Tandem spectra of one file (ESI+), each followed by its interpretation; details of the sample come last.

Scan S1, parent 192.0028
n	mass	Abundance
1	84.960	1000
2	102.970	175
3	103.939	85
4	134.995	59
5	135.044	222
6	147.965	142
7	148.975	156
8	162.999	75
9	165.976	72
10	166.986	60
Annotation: Reads as inorganic or metal-containing ion. Eluted at 325 s.

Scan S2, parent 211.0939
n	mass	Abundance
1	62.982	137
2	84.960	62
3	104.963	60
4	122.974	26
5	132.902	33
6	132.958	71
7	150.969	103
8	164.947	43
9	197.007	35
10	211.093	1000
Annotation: Reads as inorganic or metal-containing ion. Eluted at 326 s.

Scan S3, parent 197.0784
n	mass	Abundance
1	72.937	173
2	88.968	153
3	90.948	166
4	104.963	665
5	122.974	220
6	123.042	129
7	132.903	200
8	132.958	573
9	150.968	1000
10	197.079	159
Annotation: Reads as inorganic or metal-containing ion. Eluted at 326 s.

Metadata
Organism or sample type: Mus musculus
Instrument: Q Exactive HF
Material: pancreatic islets
Title: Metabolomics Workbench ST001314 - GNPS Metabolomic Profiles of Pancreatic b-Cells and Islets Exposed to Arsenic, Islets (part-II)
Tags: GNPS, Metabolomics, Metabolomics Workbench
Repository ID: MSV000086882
